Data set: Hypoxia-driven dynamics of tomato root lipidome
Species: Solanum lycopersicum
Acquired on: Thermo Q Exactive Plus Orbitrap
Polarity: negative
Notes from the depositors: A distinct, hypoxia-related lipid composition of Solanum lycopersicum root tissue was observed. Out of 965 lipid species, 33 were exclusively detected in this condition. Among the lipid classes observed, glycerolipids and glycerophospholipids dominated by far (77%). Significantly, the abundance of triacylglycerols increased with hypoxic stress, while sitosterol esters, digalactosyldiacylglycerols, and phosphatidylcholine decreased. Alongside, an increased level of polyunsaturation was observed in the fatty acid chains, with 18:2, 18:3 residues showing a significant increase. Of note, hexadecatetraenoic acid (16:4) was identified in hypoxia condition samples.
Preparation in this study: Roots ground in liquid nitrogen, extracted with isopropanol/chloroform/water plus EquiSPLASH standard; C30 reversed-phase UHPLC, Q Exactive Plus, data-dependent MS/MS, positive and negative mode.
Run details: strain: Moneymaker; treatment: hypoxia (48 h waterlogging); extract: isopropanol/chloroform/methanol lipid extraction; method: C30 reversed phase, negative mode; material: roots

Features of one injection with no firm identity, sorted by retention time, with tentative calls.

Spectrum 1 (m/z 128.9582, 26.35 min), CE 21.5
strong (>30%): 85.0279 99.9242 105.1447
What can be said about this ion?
Likely inorganic or metal-containing ion. This scan alone may not settle the call. The spectrum may be mixed.

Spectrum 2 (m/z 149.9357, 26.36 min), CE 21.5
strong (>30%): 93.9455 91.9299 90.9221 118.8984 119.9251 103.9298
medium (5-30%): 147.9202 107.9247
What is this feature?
Likely inorganic or metal-containing ion.

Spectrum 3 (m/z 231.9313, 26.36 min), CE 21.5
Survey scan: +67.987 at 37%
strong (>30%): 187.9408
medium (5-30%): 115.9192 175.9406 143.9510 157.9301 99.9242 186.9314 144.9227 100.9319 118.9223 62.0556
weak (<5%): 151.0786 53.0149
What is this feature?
Likely inorganic or metal-containing ion.

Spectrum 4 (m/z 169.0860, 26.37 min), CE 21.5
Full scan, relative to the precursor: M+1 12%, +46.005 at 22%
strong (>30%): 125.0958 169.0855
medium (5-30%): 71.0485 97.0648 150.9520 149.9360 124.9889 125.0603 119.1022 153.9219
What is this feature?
Precursor loses CO2 to 125.0958. No formula scored well. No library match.

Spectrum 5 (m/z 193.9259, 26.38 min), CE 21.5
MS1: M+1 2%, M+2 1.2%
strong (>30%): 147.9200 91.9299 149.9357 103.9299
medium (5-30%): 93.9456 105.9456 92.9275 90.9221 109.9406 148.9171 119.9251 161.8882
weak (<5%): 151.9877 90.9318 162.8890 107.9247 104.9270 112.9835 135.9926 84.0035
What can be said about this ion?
Likely inorganic or metal-containing ion.

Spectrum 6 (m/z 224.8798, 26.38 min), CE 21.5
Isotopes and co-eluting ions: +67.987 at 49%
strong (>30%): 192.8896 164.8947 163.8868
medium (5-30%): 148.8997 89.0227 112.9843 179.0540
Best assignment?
Likely inorganic or metal-containing ion.

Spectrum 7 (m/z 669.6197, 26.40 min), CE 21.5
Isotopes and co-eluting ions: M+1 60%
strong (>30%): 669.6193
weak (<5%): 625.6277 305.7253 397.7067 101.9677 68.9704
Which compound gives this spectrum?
Likely inorganic or metal-containing ion.

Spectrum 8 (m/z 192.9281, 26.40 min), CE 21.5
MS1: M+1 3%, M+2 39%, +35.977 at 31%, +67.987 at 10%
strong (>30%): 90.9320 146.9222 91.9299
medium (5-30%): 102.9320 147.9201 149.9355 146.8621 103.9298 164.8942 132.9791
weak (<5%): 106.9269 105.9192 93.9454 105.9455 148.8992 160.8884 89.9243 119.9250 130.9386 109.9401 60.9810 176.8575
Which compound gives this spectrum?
Likely inorganic or metal-containing ion.

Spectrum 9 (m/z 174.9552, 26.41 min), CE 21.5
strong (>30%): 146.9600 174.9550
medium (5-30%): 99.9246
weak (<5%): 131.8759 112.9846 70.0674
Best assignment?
Precursor loses CO to 146.9600. Ion formula probably C4ClN2O4-.
Candidates for C4HClN2O4 [M-H]-, with the chance of each: 1-chloro-1,3-diazinane-2,4,5,6-tetrone, O=C1NC(=O)N(Cl)C(=O)C1=O, p=13%; O=C1NC(=O)C(=O)N(Cl)C1=O (in silico), p=9%; something else, p=78%

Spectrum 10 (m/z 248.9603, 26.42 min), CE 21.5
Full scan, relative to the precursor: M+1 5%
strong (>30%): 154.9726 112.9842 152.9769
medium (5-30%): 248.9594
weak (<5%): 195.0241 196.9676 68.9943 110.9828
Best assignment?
Likely inorganic or metal-containing ion.

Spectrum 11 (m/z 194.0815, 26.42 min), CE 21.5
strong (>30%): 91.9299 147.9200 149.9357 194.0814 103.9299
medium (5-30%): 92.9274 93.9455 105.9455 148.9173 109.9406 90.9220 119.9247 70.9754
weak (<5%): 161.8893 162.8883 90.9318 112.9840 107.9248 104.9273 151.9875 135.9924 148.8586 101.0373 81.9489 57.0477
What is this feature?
Likely inorganic or metal-containing ion. The spectrum may be mixed.

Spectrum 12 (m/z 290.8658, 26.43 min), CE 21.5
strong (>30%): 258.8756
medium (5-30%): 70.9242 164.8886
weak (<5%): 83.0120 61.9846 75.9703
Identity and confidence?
Likely inorganic or metal-containing ion.

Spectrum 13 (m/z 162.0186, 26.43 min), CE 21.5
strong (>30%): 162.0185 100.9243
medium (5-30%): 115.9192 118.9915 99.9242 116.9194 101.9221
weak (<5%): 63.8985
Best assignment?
Likely inorganic or metal-containing ion. The spectrum may be mixed.

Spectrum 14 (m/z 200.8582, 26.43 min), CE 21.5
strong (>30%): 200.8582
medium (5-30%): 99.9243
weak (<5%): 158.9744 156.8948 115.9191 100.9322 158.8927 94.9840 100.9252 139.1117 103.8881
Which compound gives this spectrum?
Likely inorganic or metal-containing ion.

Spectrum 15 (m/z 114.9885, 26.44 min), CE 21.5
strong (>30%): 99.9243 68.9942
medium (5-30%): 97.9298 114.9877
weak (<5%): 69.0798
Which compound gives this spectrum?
Likely inorganic or metal-containing ion. This scan alone may not settle the call. The spectrum may be mixed.

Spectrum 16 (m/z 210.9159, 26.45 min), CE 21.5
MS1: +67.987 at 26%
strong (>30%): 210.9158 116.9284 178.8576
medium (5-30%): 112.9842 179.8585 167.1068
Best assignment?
Likely inorganic or metal-containing ion.
